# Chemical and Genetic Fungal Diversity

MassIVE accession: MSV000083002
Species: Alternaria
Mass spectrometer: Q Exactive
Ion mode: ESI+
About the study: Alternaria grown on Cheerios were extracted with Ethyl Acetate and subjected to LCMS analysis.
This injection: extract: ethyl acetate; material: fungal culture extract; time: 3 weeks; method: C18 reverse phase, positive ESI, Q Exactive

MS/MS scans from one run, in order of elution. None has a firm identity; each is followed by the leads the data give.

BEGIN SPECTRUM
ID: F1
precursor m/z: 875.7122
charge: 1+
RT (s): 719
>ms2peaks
67.054:43.07 "C5H7+",69.070:23.79 "C5H9+",71.086:8.36 "C5H11+",79.054:13.38 "C6H7+",81.070:63.96 "C6H9+",83.085:18.91 "C6H11+",91.054:12.23 "C7H7+",93.070:24.60 "C7H9+"
95.085:54.64 "C7H11+",97.101:14.43 "C7H13+",105.070:10.03 "C8H9+",107.085:18.02 "C8H11+",109.101:32.20 "C8H13+",119.085:14.88 "C9H11+",121.101:18.66 "C9H13+",123.117:16.52 "C9H15+"
131.085:13.05 "C10H11+",133.101:10.30 "C10H13+",135.117:15.55 "C10H15+",145.101:16.00 "C11H13+",147.116:11.54 "C11H15+",149.132:9.18 "C11H17+",159.117:8.55 "C12H15+",161.132:12.59 "C12H17+"
163.148:7.62 "C12H19+",173.132:7.93 "C13H17+",175.148:12.16 "C13H19+",187.148:7.97 "C14H19+",213.163:7.93 "C16H21+",309.279:8.60,311.294:6.99 "C20H39O2+",337.273:8.78 "C21H37O3+"
521.435:12.37 "C36H57O2+",577.416:7.56,595.477:22.69,875.702:100.00 "C55H96NaO6+ (precursor)"
END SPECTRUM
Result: Best ion formula, uncertain: C55H96NaO6+. Another ion of the same compound would help confirm this. Estimated probability 0.73.

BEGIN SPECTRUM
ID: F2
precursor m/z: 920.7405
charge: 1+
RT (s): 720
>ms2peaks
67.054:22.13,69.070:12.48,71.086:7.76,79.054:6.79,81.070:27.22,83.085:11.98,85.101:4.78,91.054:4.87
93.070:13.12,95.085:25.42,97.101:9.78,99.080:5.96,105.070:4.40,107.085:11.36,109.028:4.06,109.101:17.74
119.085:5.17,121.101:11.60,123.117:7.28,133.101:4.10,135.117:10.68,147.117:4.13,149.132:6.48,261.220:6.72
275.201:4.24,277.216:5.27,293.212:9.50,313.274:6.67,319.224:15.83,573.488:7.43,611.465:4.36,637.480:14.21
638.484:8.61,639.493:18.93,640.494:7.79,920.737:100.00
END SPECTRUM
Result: Best ion formula, uncertain: C57H100NaO7+.

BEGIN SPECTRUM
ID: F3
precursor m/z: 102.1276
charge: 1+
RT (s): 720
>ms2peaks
56.050:2.08,57.070:7.80 "C4H9+ (C2H7N lost)",58.065:4.24 "C3H8N+ (C3H8 lost)",59.061:9.80,60.044:0.82,60.055:0.82,60.064:1.36,72.081:1.72 "C4H10N+ (C2H6 lost)"
74.060:0.75,74.096:11.11 "C4H12N+ (C2H4 lost)",84.081:1.45,85.028:0.98,102.128:100.00 "C6H16N+ (precursor)"
END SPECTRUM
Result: Tentatively Triethylamine, CCN(CC)CC (C6H15N, [M+H]+). Likely class: Organonitrogen compounds. Estimated probability 0.61.
Chance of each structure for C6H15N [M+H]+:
- Triethylamine, CCN(CC)CC, p=0.61
- N,N-dimethylbutylamine, CCCCN(C)C, p=0.04
- hexylamine, CCCCCCN, p=0.03
- none of these, p=0.32

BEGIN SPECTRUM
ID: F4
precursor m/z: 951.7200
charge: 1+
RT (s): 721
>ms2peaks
67.054:6.82 "C5H7+",69.070:2.99 "C5H9+",71.085:2.08 "C5H11+",79.054:2.36 "C6H7+",81.070:8.42 "C6H9+",83.085:2.86 "C6H11+",91.054:1.33 "C7H7+",93.070:2.69 "C7H9+"
95.085:8.17 "C7H11+",97.101:2.73 "C7H13+",99.080:1.18 "C6H11O+",107.085:2.58 "C8H11+",109.101:5.12 "C8H13+",119.085:1.41 "C9H11+",121.101:2.51 "C9H13+",123.117:2.13 "C9H15+"
133.101:1.46 "C10H13+",135.117:1.83 "C10H15+",147.117:1.46 "C11H15+",149.132:1.47 "C11H17+",277.217:1.29,306.279:2.81,335.218:4.13 "C18H32NaO4+",351.214:2.66 "C18H32NaO5+"
353.229:18.30 "C18H34NaO5+",354.231:1.65,493.388:1.30 "C30H53O5+",599.499:1.84 "C37H68NaO4+",603.533:1.32,617.512:1.37,655.488:2.38 "C39H68NaO6+",669.467:3.60 "C39H66NaO7+"
670.468:2.12,671.484:24.12 "C39H68NaO7+",672.488:4.89,951.722:100.00 "C57H100NaO9+ (precursor)"
END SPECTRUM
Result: Best ion formula, uncertain: C57H100NaO9+.

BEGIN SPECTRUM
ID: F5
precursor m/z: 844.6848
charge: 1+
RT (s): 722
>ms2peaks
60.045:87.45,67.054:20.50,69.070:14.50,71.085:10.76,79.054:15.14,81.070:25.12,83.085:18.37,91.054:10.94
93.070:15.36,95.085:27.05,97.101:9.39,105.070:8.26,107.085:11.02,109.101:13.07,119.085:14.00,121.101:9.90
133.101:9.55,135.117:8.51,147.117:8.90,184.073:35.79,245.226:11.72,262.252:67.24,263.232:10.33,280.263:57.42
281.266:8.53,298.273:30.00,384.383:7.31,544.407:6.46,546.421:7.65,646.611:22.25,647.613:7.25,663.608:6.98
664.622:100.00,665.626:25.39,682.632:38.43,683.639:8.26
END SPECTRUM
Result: Losses from the precursor: C6H10O5 to 682.632, C6H12O6 to 664.622. Small ions: 147.117 C11H15+, 135.117 C10H15+, 133.101 C10H13+, 121.101 C9H13+, 119.085 C9H11+, 109.101 C8H13+, 107.085 C8H11+, 105.070 C8H9+, 97.101 C7H13+, 95.085 C7H11+, 93.070 C7H9+, 91.054 C7H7+, 83.085 C6H11+, 81.070 C6H9+, 79.054 C6H7+, 71.085 C5H11+, 69.070 C5H9+, 67.054 C5H7+, 60.045 C2H6NO+. Formula: undetermined. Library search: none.

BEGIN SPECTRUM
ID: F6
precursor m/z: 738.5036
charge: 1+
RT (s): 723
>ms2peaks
57.070:9.81 "C4H9+",67.054:17.19 "C5H7+",69.070:8.72 "C5H9+",71.086:9.34 "C5H11+",79.054:6.94 "C6H7+",81.070:28.66 "C6H9+",83.085:9.63 "C6H11+",85.101:6.48 "C6H13+"
93.070:11.71 "C7H9+",95.085:25.76 "C7H11+",107.085:7.85 "C8H11+",109.101:13.77 "C8H13+",120.966:100.00,121.101:9.12 "C9H13+",123.117:6.39 "C9H15+",135.117:5.37 "C10H15+"
164.008:54.49 "C2H8NNaO4P+",184.073:11.03,195.003:7.28 "C3H9NaO6P+",236.149:7.28 "C10H22NO5+",304.263:15.32 "C20H34NO+",306.279:40.99 "C20H36NO+",313.273:40.16 "C19H37O3+",328.261:8.70 "C20H35NNaO+"
335.257:8.78 "C21H35O3+",337.273:10.16 "C21H37O3+",402.237:6.70 "C18H38NNaO5P+",426.237:34.08 "C20H38NNaO5P+",433.232:67.33 "C19H39NaO7P+",434.236:7.43,457.232:8.47 "C21H39NaO7P+",575.501:8.91
597.486:60.11,598.489:17.53,695.460:10.06 "C37H69NaO8P+ (C2H5N lost)",738.501:21.59 "C39H74NNaO8P+ (precursor)"
END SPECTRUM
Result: Best ion formula, uncertain: C39H74NNaO8P+. Likely class: Glycerophospholipids. Estimated probability 0.81.

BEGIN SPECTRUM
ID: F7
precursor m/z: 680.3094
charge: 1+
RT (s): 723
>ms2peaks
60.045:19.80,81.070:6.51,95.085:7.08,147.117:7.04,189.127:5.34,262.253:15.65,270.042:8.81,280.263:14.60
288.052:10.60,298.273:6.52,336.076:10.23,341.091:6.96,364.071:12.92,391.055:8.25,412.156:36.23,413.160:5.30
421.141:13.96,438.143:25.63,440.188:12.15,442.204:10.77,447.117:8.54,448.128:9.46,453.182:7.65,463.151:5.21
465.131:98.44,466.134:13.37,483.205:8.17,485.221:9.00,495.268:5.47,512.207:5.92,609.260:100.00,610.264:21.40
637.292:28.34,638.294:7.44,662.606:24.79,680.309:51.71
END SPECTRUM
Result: Small ions: 147.117 C11H15+, 95.085 C7H11+, 81.070 C6H9+, 60.045 C2H6NO+. Formula: undetermined. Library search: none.

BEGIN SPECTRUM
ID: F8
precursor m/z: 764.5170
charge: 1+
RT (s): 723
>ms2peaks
57.070:5.60 "C4H9+",67.054:11.14 "C5H7+",69.070:7.35 "C5H9+",71.086:4.78 "C5H11+",81.070:14.55 "C6H9+",83.085:7.71 "C6H11+",86.096:5.55 "C5H12N+",95.085:14.47 "C7H11+"
97.101:5.25 "C7H13+",109.101:8.71 "C8H13+",120.966:100.00,121.101:5.02 "C9H13+",123.117:4.32 "C9H15+",164.008:46.53 "C2H8NNaO4P+",184.073:49.83,185.077:17.40
186.077:14.03,195.002:5.48 "C3H9NaO6P+",306.279:9.15 "C20H36NO+",308.294:5.96 "C20H38NO+",313.273:7.24 "C19H37O3+",328.260:6.13 "C20H35NNaO+",337.273:14.53 "C21H37O3+",339.288:21.95 "C21H39O3+"
426.237:35.18 "C20H38NNaO5P+",427.240:5.97,428.252:13.02 "C20H40NNaO5P+",457.231:22.09 "C21H39NaO7P+",458.234:7.89,459.247:36.23 "C21H41NaO7P+",460.249:4.88,575.501:15.98
601.518:7.98 "C39H69O4+",623.499:15.60 "C39H68NaO4+",721.473:6.12,764.514:16.48 "C41H76NNaO8P+ (precursor)"
END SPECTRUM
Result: Best ion formula, uncertain: C41H76NNaO8P+. Estimated probability 0.78.

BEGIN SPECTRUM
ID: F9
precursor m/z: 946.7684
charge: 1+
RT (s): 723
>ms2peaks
67.054:77.73 "C5H7+",69.070:29.96 "C5H9+",71.086:21.29 "C5H11+",79.054:30.30 "C6H7+",81.070:100.00 "C6H9+",83.085:38.09 "C6H11+",91.054:18.97 "C7H7+",93.070:39.58 "C7H9+"
95.085:91.46 "C7H11+",97.101:22.27 "C7H13+",99.080:20.73 "C6H11O+",105.069:20.42 "C8H9+",107.085:33.40 "C8H11+",109.101:73.63 "C8H13+",119.085:22.30 "C9H11+",121.101:30.96 "C9H13+"
123.117:25.68 "C9H15+",133.101:20.41 "C10H13+",135.117:28.00 "C10H15+",147.117:19.32 "C11H15+",149.132:29.91 "C11H17+",151.112:13.79 "C10H15O+",159.116:13.10 "C12H15+",161.132:23.39 "C12H17+"
163.148:15.12 "C12H19+",263.236:17.30 "C18H31O+",277.216:36.16 "C18H29O2+",337.273:23.18 "C21H37O3+",489.358:14.92 "C30H49O5+",491.372:65.09 "C30H51O5+",531.404:72.61 "C33H55O5+",599.502:89.01 "C39H67O4+"
600.506:20.36,613.481:56.30 "C39H65O5+",631.491:22.86 "C39H67O6+",769.592:17.07
END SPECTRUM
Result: Best ion formula, uncertain: C57H104NO9+.

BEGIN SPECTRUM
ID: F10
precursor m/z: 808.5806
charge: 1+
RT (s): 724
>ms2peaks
67.054:5.92 "C5H7+",69.070:7.46 "C5H9+",71.073:4.21,81.070:8.06 "C6H9+",83.085:7.32 "C6H11+",86.096:43.41 "C5H12N+",95.085:9.43 "C7H11+",97.101:5.21 "C7H13+"
109.101:5.21 "C8H13+",121.101:4.79 "C9H13+",135.117:4.14 "C10H15+",146.981:100.00 "C2H5NaO4P+",184.073:4.52,188.008:5.12 "C4H8NNaO4P+",467.252:3.00,603.533:9.26
625.514:26.78,626.518:7.05,749.506:19.43 "C41H75NaO8P+ (C3H9N lost)",750.509:6.19,808.580:24.19 "C44H84NNaO8P+ (precursor)"
END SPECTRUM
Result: Ion C44H84NNaO8P+, likely [M+Na]+ of C44H84NO8P; structure open. Estimated probability 0.82.

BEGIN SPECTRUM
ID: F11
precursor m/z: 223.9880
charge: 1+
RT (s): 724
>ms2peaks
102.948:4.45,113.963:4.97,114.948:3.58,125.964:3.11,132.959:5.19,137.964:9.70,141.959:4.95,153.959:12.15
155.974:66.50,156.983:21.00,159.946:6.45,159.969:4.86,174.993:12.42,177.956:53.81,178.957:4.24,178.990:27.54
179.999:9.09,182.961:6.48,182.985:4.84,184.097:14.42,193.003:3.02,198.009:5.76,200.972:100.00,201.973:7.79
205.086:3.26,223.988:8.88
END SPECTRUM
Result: Reads as inorganic or metal-containing ion. Estimated probability 0.80.

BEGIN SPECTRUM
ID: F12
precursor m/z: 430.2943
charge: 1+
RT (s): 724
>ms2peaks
90.976:48.22,105.070:3.92,109.101:3.06,119.085:4.30 "C9H11+",145.101:3.32,158.964:29.88,161.132:10.03 "C12H17+",163.148:5.72 "C12H19+"
170.117:28.64 "C9H16NO2+ (piece *c1c(O)c(C(C)CC)n(C)c1O)",171.118:3.45,182.117:25.22 "C10H16NO2+",196.096:6.87 "C10H14NO3+ (piece *C(=O)c1c(O)c(C(C)CC)n(C)c1O)",196.133:5.93 "C11H18NO2+",213.163:5.10 "C16H21+",214.107:100.00 "C10H16NO4+",215.110:5.39
217.195:3.30,224.164:3.67,225.163:5.91 "C17H21+",226.951:21.88,243.174:4.05 "C17H23O+",261.185:4.46 "C17H25O2+ (piece *C(=O)C1C2C(C)CC(C)CC2C=CC1C1(C)OC1C)",316.226:6.97 "C20H30NO2+",340.226:10.36 "C22H30NO2+ (C4H10O2 lost)"
355.213:4.94,358.237:9.22 "C22H32NO3+ (piece *C1C=CC2CC(C)CC(C)C2C1C(=O)c1c(O)c(C(C)CC)n(C)c1O)",384.289:3.63,388.283:4.16 "C24H38NO3+ (C2H2O lost)",394.273:12.90 "C26H36NO2+ (2 H2O lost)",412.284:65.33 "C26H38NO3+ (H2O lost)",413.287:12.63,430.294:9.70 "C26H40NO4+ (precursor)"
END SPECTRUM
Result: Likely CCC(C)c1c(O)c(C(=O)C2C3C(C)CC(C)CC3C=CC2C2(C)OC2C)c(O)n1C (C26H39NO4, [M+H]+). Estimated probability 0.73.
Chance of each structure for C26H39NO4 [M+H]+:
- CCC(C)c1c(O)c(C(=O)C2C3C(C)CC(C)CC3C=CC2C2(C)OC2C)c(O)n1C, p=0.73
- C=C(C(C)O)C1C=CC2CC(C)CC(C)C2C1C(O)=C1C(=O)C(C(C)CC)N(C)C1=O, p=0.08
- CC1=CC2CC(C)CC(C)C2C(C(=O)C2=C(O)C(C(C)C)N(C)C2=O)C1C1(C)OC1C, p=0.03
- none of these, p=0.16

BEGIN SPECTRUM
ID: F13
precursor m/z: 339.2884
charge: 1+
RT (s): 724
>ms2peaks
55.055:13.90 "C4H7+",57.034:13.29 "C3H5O+",57.070:13.62 "C4H9+",67.054:17.05 "C5H7+",69.070:31.25 "C5H9+",71.085:8.31 "C5H11+",79.054:6.06 "C6H7+",81.070:24.12 "C6H9+"
83.085:27.44 "C6H11+",85.101:5.06 "C6H13+",93.070:10.75 "C7H9+",95.085:29.08 "C7H11+",97.065:4.27 "C6H9O+",97.101:19.74 "C7H13+",107.086:6.40 "C8H11+",109.101:13.00 "C8H13+"
121.101:16.00 "C9H13+",123.116:3.67 "C9H15+",135.117:13.93 "C10H15+",149.132:5.47 "C11H17+",184.889:32.79,185.889:13.33,202.861:4.00,216.124:3.70
231.954:17.90,232.956:19.63,233.952:19.42,240.991:4.23,241.994:6.46,242.988:6.45,252.877:7.21,298.056:8.77
299.051:5.26,316.067:16.86,317.063:8.23,339.289:100.00 "C21H39O3+ (precursor)"
END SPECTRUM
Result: Composition C21H39O3+; not identified further. Possibly formed in the source. Estimated probability 0.99.

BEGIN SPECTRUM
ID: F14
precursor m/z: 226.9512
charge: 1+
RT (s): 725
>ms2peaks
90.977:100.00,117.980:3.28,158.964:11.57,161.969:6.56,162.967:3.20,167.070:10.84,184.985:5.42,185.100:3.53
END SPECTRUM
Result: Reads as inorganic or metal-containing ion. Estimated probability 0.80.

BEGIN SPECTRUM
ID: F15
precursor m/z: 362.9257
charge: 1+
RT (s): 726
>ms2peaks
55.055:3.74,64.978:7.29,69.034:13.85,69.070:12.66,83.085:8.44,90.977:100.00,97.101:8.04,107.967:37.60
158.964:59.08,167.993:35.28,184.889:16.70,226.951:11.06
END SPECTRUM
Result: Reads as inorganic or metal-containing ion. A better scan would help confirm this. Estimated probability 0.78.

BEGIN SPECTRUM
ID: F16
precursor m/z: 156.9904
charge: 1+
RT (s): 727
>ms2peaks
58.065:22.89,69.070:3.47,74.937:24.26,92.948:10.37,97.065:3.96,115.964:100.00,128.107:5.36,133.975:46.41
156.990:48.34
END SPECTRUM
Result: Reads as inorganic or metal-containing ion. Estimated probability 0.80.
